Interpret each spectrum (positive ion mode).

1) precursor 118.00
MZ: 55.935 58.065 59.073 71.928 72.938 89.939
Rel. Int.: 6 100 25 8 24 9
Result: Reads as inorganic or metal-containing ion. A better scan would help confirm this. Confidence 0.78. Retention time: 3.2 min.

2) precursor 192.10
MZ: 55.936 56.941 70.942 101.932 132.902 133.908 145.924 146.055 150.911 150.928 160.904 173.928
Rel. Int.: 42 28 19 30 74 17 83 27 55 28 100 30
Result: Reads as inorganic or metal-containing ion. A better scan would help confirm this. Confidence 0.78. Retention time: 3.2 min.

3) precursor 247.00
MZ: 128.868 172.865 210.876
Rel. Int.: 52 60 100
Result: Reads as inorganic or metal-containing ion. A better scan would help confirm this. Confidence 0.78. Retention time: 3.2 min.

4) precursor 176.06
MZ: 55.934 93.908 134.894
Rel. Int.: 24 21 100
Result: Reads as inorganic or metal-containing ion. A better scan would help confirm this. Confidence 0.78. Retention time: 3.2 min.

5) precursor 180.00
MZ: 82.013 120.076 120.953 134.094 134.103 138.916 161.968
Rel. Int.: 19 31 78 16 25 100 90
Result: Reads as inorganic or metal-containing ion. A better scan would help confirm this. Confidence 0.78. Retention time: 3.2 min.

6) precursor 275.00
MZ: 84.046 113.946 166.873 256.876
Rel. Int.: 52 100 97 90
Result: Reads as inorganic or metal-containing ion. A better scan would help confirm this. Confidence 0.78. Retention time: 3.2 min.

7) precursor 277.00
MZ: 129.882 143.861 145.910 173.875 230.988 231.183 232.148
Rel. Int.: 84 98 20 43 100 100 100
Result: Reads as inorganic or metal-containing ion. A better scan would help confirm this. Confidence 0.78. Retention time: 3.2 min.

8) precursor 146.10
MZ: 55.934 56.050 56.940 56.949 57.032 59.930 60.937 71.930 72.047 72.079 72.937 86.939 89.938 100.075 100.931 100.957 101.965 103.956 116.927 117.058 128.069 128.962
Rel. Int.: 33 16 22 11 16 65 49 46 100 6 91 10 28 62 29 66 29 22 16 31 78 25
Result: Reads as inorganic or metal-containing ion. A better scan would help confirm this. Confidence 0.78. Retention time: 3.2 min.

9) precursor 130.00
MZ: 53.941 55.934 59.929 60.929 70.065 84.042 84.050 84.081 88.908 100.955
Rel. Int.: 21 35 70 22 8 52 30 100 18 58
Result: Reads as inorganic or metal-containing ion. A better scan would help confirm this. Confidence 0.78. Retention time: 3.2 min.

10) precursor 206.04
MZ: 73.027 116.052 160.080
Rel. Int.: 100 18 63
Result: Reads as siloxane background ion. A better scan would help confirm this. Confidence 0.93. Retention time: 3.2 min.

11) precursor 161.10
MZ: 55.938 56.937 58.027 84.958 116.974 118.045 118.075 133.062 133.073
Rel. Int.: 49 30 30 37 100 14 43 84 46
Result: Reads as inorganic or metal-containing ion. A better scan would help confirm this. Confidence 0.78. Retention time: 3.2 min.

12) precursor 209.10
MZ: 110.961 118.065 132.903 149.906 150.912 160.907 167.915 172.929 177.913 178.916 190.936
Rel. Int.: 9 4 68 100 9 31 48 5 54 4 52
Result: Reads as inorganic or metal-containing ion. Confidence 0.80. Retention time: 3.2 min.

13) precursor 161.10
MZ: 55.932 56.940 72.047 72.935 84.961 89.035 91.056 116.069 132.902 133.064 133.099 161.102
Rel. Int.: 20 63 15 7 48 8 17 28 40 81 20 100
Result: Reads as inorganic or metal-containing ion. A better scan would help confirm this. Confidence 0.78. Retention time: 3.2 min.

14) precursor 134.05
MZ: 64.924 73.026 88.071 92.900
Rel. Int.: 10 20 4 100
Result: Reads as inorganic or metal-containing ion. A better scan would help confirm this. Confidence 0.78. Retention time: 3.2 min.

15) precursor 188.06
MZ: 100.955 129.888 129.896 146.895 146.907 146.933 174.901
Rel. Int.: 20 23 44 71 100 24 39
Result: Reads as inorganic or metal-containing ion. A better scan would help confirm this. Confidence 0.78. Retention time: 3.2 min.

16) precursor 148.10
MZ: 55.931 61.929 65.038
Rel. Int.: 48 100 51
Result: Reads as inorganic or metal-containing ion. A better scan would help confirm this. Confidence 0.78. Retention time: 3.2 min.

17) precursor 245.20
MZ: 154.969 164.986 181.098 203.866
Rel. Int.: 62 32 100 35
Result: Reads as inorganic or metal-containing ion. A better scan would help confirm this. Confidence 0.78. Retention time: 3.2 min.

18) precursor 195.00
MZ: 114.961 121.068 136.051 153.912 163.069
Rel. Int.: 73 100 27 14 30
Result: Reads as inorganic or metal-containing ion. A better scan would help confirm this. Confidence 0.78. Retention time: 3.2 min.

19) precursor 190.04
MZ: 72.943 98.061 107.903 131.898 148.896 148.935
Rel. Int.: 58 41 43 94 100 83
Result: Reads as inorganic or metal-containing ion. Confidence 0.80. Retention time: 3.2 min.

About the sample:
Source: Mus musculus
MS platform: ABI Sciex 5600 TripleTOF
Material: serum
Treatment: none (chow diet)
Genotype: Ahr knockout (Ahr-/-)
This injection: chromatography: Reversed phase; ACQUITY UPLC BEH C18 (100 x 2.1mm,1.7um)
Dataset: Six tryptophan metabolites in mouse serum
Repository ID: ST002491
